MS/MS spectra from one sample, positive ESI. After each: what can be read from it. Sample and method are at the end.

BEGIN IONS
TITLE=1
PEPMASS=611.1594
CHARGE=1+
271.0800 46
272.1414 43
303.0704 999 C12H15O9+
465.0148 237
END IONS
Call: Tentative composition C27H31O16+. This scan alone may not settle the call. RT = 42.3 min CE 35.

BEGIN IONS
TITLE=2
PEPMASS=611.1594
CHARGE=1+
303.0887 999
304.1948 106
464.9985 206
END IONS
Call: Tentative composition C27H31O16+. This scan alone may not settle the call. RT = 42.3 min CE 35.

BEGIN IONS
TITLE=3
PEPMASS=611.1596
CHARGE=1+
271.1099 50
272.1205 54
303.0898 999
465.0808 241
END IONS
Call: Tentative composition C27H31O16+. This scan alone may not settle the call. RT = 42.4 min CE 35.

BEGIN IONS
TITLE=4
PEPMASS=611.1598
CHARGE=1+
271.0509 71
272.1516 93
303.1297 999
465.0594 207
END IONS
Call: Tentative composition C27H31O16+. This scan alone may not settle the call. RT = 42.4 min CE 35.

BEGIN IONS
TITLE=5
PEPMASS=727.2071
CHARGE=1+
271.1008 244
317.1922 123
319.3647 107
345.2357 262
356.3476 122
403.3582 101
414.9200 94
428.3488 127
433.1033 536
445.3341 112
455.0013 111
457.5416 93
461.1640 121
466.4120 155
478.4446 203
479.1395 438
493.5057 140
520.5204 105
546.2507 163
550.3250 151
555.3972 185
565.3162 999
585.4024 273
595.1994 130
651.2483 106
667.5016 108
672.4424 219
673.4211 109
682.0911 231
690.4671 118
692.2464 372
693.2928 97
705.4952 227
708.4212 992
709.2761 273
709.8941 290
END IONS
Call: Tentative composition C32H39O19+. Much of the strong signal is not assigned to this ion. RT = 42.6 min CE 35.

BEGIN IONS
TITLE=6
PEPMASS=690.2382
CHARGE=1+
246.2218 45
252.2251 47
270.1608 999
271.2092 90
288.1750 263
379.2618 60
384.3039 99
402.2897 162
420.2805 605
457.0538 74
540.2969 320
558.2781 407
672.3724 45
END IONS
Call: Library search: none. Ranked ion formulas (unconfirmed): C36H40F3KN3O3S+, score 0.10. RT = 42.6 min CE 35.

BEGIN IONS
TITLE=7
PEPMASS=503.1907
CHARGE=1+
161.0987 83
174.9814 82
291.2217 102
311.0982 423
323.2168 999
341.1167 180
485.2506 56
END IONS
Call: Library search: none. No confident formula. RT = 42.7 min CE 35.

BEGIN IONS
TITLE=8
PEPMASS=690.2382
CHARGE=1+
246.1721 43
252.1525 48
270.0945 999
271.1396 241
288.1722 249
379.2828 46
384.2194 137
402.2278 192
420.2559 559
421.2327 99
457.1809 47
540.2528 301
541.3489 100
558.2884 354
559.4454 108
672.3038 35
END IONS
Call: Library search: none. Ranked ion formulas (unconfirmed): C25H46N3O15P2+, score 0.21. RT = 42.7 min CE 35.

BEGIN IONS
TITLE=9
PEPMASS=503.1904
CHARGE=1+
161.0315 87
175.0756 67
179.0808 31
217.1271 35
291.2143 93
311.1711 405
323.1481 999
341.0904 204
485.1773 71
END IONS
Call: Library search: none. No confident formula. RT = 42.8 min CE 35.

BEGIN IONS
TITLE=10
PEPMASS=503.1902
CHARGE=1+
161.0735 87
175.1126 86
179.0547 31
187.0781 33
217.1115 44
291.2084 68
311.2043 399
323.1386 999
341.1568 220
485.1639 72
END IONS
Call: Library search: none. No confident formula. RT = 42.8 min CE 35.

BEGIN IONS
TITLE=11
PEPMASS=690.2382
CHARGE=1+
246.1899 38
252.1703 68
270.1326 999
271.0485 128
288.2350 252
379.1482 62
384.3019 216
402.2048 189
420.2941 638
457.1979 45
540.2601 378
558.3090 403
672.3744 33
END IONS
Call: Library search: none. Ranked ion formulas (unconfirmed): C36H40F3KN3O3S+, score 0.10. RT = 42.9 min CE 35.

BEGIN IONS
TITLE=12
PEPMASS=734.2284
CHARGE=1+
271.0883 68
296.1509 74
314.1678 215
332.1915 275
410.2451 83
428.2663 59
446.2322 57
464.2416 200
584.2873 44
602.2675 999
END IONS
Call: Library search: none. Ranked ion formulas (unconfirmed): C26H46N3O17P2+, score 0.54. If right, neutral C26H45N3O17P2, [M+H]+. RT = 43.0 min CE 35.

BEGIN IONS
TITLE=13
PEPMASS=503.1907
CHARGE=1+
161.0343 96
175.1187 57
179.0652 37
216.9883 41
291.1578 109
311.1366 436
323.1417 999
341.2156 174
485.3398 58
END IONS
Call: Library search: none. Ranked ion formulas (unconfirmed): C25H29F2N4O3S+, score 0.24. RT = 43.0 min CE 35.

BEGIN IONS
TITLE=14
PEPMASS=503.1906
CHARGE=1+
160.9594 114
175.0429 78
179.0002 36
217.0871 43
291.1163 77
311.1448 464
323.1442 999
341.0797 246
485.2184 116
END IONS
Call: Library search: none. No confident formula. RT = 43.0 min CE 35.

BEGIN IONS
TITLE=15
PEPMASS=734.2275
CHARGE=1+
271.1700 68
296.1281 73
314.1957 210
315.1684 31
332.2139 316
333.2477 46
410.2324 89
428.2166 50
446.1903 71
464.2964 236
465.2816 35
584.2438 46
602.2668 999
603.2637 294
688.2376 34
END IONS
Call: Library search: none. Ranked ion formulas (unconfirmed): C26H46N3O17P2+, score 0.38. RT = 43.1 min CE 35.

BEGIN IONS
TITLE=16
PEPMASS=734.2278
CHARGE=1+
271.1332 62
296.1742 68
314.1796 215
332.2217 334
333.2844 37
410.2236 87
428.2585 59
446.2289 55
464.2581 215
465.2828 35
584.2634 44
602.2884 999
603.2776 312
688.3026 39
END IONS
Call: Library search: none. Ranked ion formulas (unconfirmed): C26H46N3O17P2+, score 0.27. RT = 43.1 min CE 35.

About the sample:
Listed for the study as a whole: Petroselinum crispum, blank sample
Acquired on: LTQ-FT (Thermo Fisher Scientific)
Sample metadata: organism: Petroselinum crispum; treatment: cultivation shelf grown, 34S labeled; tissue: shoot
Dataset: LC-MS analysis of parsley
